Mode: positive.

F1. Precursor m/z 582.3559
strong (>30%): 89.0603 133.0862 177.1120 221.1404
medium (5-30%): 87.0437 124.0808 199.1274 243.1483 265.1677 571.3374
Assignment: Low-mass fragments fit 133.0862 C6H13O3+, 89.0603 C4H9O2+, 87.0437 C4H7O2+. Possible markers: 133.0862 (polyethylene glycol unit), 89.0603 (polyethylene glycol unit). Observed at 222 s.

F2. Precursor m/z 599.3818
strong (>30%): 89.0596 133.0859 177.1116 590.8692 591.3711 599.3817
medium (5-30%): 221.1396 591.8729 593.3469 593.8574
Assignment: Low-mass fragments fit 133.0859 C6H13O3+, 89.0596 C4H9O2+. Possible markers: 133.0859 (polyethylene glycol unit), 89.0596 (polyethylene glycol unit). Observed at 223 s.

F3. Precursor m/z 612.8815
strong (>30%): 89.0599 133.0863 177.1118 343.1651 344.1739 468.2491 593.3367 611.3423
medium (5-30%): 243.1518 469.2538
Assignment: Low-mass fragments fit 133.0863 C6H13O3+, 89.0599 C4H9O2+. Possible markers: 133.0863 (polyethylene glycol unit), 89.0599 (polyethylene glycol unit). Observed at 224 s.

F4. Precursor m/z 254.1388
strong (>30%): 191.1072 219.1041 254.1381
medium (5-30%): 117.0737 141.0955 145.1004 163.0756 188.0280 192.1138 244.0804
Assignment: Tentative composition C13H20NO4+. Observed at 224 s.

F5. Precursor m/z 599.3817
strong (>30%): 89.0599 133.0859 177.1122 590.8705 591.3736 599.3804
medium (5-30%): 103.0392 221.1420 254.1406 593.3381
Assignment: Low-mass fragments fit 133.0859 C6H13O3+, 103.0392 C4H7O3+, 89.0599 C4H9O2+. Possible markers: 133.0859 (polyethylene glycol unit), 89.0599 (polyethylene glycol unit). Observed at 224 s.

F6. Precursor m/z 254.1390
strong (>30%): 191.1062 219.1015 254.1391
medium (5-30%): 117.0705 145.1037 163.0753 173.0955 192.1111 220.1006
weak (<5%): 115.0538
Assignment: Tentative composition C13H20NO4+. This scan alone may not settle the call. Observed at 224 s.
Annotated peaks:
  115.0538: C9H7+ loss of C4H13NO4
  117.0705: C9H9+ loss of C4H11NO4
  163.0753: C10H11O2+ loss of C3H9NO2
  173.0955: C12H13O+ loss of CH7NO3
  191.1062: C12H15O2+ loss of CH5NO2
  219.1015: C13H15O3+ loss of H2O + NH3
  254.1391: precursor

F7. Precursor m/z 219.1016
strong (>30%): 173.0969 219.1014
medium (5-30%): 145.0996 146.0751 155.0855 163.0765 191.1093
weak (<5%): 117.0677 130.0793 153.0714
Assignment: Ion formula C13H15O3+; adduct and structure open. This scan alone may not settle the call. Observed at 225 s.
Annotated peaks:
  155.0855: C12H11+ loss of CH2O2 + H2O
  163.0765: C10H11O2+ loss of C3H4O
  173.0969: C12H13O+ loss of CH2O2

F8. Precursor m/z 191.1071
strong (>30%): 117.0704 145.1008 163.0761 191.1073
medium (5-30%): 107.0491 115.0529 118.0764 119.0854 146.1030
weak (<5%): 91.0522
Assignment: Ion C12H15O2+, likely [M+H]+ of C12H14O2; structure open. Observed at 225 s.
Annotated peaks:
  107.0491: C7H7O+ loss of C5H8O
  117.0704: C9H9+ loss of C3H6O2
  119.0854: C9H11+ loss of C3H4O2
  145.1008: C11H13+ loss of CH2O2
  163.0761: C10H11O2+ loss of C2H4
  191.1073: precursor

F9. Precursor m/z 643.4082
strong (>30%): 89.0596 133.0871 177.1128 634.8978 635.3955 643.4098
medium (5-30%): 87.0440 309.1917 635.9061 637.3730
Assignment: Low-mass fragments fit 89.0596 C4H9O2+, 87.0440 C4H7O2+. Possible markers: 89.0596 (polyethylene glycol unit). Observed at 226 s.

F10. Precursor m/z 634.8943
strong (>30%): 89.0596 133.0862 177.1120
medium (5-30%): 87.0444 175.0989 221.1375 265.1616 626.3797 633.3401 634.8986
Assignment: Low-mass fragments fit 133.0862 C6H13O3+, 89.0596 C4H9O2+, 87.0444 C4H7O2+. Possible markers: 133.0862 (polyethylene glycol unit), 89.0596 (polyethylene glycol unit). Observed at 226 s.

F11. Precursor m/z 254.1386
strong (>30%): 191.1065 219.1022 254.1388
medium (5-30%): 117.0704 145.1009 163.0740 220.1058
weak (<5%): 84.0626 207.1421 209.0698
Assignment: Tentative composition C13H20NO4+. This scan alone may not settle the call. Observed at 226 s.
Annotated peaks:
  117.0704: C9H9+ loss of C4H11NO4
  145.1009: C11H13+ loss of C2H7NO4
  191.1065: C12H15O2+ loss of CH5NO2
  219.1022: C13H15O3+ loss of H2O + NH3
  254.1388: precursor

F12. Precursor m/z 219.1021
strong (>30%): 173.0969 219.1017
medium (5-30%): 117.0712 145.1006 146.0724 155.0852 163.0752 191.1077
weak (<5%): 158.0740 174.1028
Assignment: Ion C13H15O3+, likely [M+H]+ of C13H14O3; structure open. This scan alone may not settle the call. Observed at 226 s.
Annotated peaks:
  145.1006: C11H13+ loss of C2H2O3
  146.0724: C10H10O+•
  155.0852: C12H11+ loss of CH2O2 + H2O
  163.0752: C10H11O2+ loss of C3H4O
  173.0969: C12H13O+ loss of CH2O2
  191.1077: C12H15O2+ loss of CO
  219.1017: precursor
Chance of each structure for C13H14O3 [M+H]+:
  2-(2-methyl-3-oxo-1,2-dihydroinden-5-yl)propanoic acid, CC1Cc2ccc(C(C)C(=O)O)cc2C1=O: 0.11
  other: 0.89

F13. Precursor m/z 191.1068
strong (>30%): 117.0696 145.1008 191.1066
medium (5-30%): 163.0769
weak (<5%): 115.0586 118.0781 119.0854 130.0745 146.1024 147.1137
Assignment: Ion formula C12H15O2+; adduct and structure open. This scan alone may not settle the call. Observed at 226 s.
Annotated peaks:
  117.0696: C9H9+ loss of C3H6O2
  119.0854: C9H11+ loss of C3H4O2
  145.1008: C11H13+ loss of CH2O2
  191.1066: precursor

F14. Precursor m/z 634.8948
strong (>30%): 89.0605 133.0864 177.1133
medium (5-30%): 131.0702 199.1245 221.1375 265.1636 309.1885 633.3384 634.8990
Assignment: Low-mass fragments fit 133.0864 C6H13O3+, 89.0605 C4H9O2+. Possible markers: 133.0864 (polyethylene glycol unit), 89.0605 (polyethylene glycol unit). Observed at 227 s.

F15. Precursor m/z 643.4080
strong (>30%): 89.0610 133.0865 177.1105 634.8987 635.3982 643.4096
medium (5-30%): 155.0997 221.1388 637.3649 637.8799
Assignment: Low-mass fragments fit 133.0865 C6H13O3+. Possible markers: 133.0865 (polyethylene glycol unit). Observed at 227 s.

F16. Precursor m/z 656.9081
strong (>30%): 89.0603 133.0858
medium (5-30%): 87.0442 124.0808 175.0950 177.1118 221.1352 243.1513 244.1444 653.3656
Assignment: Low-mass fragments fit 133.0858 C6H13O3+, 89.0603 C4H9O2+, 87.0442 C4H7O2+. Possible markers: 133.0858 (polyethylene glycol unit), 89.0603 (polyethylene glycol unit). Observed at 227 s.

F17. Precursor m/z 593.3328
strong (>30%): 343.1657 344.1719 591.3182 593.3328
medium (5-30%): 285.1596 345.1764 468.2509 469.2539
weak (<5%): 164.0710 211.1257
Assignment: Ion C33H45N4O6+, likely [M+H]+ of C33H44N4O6; structure open. Observed at 228 s.

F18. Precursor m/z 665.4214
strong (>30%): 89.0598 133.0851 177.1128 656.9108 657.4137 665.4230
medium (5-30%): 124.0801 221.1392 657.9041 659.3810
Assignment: Tentative composition C32H66KO11+. This scan alone may not settle the call. Observed at 228 s.

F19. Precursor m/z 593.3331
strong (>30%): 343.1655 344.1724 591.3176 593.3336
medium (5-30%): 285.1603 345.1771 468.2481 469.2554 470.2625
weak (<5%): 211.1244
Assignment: Ion C33H45N4O6+, likely [M+H]+ of C33H44N4O6; structure open. Observed at 229 s.

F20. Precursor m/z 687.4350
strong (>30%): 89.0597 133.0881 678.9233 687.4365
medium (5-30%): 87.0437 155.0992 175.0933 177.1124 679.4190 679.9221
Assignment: Low-mass fragments fit 89.0597 C4H9O2+, 87.0437 C4H7O2+. Possible markers: 89.0597 (polyethylene glycol unit). Observed at 229 s.

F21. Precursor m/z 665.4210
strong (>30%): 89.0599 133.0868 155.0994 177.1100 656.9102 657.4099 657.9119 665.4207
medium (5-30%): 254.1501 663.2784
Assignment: Low-mass fragments fit 133.0868 C6H13O3+, 89.0599 C4H9O2+. Possible markers: 133.0868 (polyethylene glycol unit), 89.0599 (polyethylene glycol unit). Observed at 229 s.

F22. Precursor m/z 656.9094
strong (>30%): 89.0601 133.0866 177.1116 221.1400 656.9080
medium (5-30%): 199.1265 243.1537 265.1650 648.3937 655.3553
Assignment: Low-mass fragments fit 133.0866 C6H13O3+, 89.0601 C4H9O2+. Possible markers: 133.0866 (polyethylene glycol unit), 89.0601 (polyethylene glycol unit). Observed at 229 s.

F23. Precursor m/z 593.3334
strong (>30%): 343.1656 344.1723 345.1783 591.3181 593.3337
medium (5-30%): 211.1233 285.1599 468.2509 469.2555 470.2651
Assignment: Ion C33H45N4O6+, likely [M+H]+ of C33H44N4O6; structure open. Observed at 230 s.
Annotated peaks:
  211.1233: C14H15N2+
  285.1599: C17H21N2O2+
  343.1656: C19H23N2O4+
  468.2509: C26H34N3O5+ loss of C7H11NO
  470.2651: C26H36N3O5+ loss of C7H9NO
  593.3337: precursor
Chance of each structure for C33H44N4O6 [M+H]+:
  CCC1=C(C)C(=O)NC1CC1=NC(=Cc2[nH]c(CC3NC(=O)C(CC)C3C)c(C)c2CCC(=O)O)C(CCC(=O)O)=C1C (in silico): 0.12
  CCC=C(C)C(Cc1[nH]c(C=C2N=C(CC3NC(=O)C(C)=C3CC)C(C)=C2CCC(=O)O)c(CCC(=O)O)c1C)NC=O: 0.04
  other: 0.84

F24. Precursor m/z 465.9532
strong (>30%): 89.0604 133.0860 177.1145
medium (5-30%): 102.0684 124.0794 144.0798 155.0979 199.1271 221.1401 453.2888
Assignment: Low-mass fragments fit 133.0860 C6H13O3+, 89.0604 C4H9O2+. Possible markers: 133.0860 (polyethylene glycol unit), 89.0604 (polyethylene glycol unit). Observed at 230 s.

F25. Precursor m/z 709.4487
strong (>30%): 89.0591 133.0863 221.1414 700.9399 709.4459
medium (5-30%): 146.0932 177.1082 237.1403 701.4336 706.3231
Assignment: Tentative composition C34H65N2O13+. This ion alone may not settle the call. Observed at 231 s.

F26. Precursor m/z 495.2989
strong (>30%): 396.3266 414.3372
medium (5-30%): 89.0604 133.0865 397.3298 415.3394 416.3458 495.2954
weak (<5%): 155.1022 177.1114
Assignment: Low-mass fragments fit 133.0865 C6H13O3+, 89.0604 C4H9O2+. Observed at 231 s.

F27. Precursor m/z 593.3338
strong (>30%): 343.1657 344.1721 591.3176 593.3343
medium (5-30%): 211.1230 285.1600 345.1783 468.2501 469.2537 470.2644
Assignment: Ion C33H45N4O6+, likely [M+H]+ of C33H44N4O6; structure open. Observed at 234 s.

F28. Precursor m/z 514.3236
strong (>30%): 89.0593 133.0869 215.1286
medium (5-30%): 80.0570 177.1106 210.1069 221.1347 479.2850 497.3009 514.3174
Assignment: Ion C23H48NO11+, likely [M+NH4]+ of C23H44O11; structure open. This scan alone may not settle the call. Observed at 234 s.
Annotated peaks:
  89.0593: C4H9O2+
  133.0869: C6H13O3+
  215.1286: C11H19O4+
  479.2850: C23H43O10+ loss of H2O + NH3
  514.3174: precursor
Chance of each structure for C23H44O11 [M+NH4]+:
  O=C(O)CCCCCCCC(=O)OCCOCCOCCOCCOCCOCCOCCO (in silico): 0.15
  other: 0.85

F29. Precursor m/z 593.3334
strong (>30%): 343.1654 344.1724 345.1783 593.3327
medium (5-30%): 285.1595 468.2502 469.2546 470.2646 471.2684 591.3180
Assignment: Ion C33H45N4O6+, likely [M+H]+ of C33H44N4O6; structure open. Observed at 235 s.
Annotated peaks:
  285.1595: C17H21N2O2+
  343.1654: C19H23N2O4+
  468.2502: C26H34N3O5+ loss of C7H11NO
  470.2646: C26H36N3O5+ loss of C7H9NO
  593.3327: precursor
Chance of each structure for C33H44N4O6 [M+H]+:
  CCC1=C(C)C(=O)NC1CC1=NC(=Cc2[nH]c(CC3NC(=O)C(CC)C3C)c(C)c2CCC(=O)O)C(CCC(=O)O)=C1C (in silico): 0.12
  CCC=C(C)C(Cc1[nH]c(C=C2N=C(CC3NC(=O)C(C)=C3CC)C(C)=C2CCC(=O)O)c(CCC(=O)O)c1C)NC=O: 0.04
  other: 0.84

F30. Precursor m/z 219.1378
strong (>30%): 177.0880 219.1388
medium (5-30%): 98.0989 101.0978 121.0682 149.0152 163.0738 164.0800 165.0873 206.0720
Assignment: Tentative composition C14H19O2+. This spectrum alone may not be enough to confirm it. Observed at 237 s.

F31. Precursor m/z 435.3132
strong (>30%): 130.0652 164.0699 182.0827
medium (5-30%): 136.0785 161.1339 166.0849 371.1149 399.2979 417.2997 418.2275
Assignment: Low-mass fragments fit 130.0652 C9H8N+. Possible markers: 130.0652 (indole methylene). Observed at 238 s.

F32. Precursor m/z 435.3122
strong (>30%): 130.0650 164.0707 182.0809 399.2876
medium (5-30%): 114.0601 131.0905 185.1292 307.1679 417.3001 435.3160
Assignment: Ion formula C26H43O5+; adduct and structure open. This scan alone may not settle the call. Some main peaks are unassigned, so the spectrum may be mixed. Observed at 239 s.

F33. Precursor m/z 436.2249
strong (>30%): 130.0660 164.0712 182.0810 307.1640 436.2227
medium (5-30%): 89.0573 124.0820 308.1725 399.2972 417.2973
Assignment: Tentative composition C25H30N3O4+. This scan alone may not settle the call. Observed at 241 s.
Annotated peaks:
  130.0660: C9H8N+
  164.0712: C9H10NO2+
  182.0810: C9H12NO3+
  308.1725: C16H24N2O4+•
  436.2227: precursor

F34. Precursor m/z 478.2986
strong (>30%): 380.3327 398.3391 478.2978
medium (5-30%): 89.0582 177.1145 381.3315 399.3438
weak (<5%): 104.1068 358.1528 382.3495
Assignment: Tentative composition C27H44NO4S+. Observed at 242 s.
Annotated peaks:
  380.3327: C27H42N+ loss of H2O4S
  478.2978: precursor

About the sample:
Sample origin: Homo sapiens
MS platform: maXis
Study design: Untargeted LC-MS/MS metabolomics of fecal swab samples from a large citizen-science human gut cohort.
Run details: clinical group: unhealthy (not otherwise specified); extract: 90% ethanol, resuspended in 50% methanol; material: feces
Title: AmericanGut3K dataset
Repository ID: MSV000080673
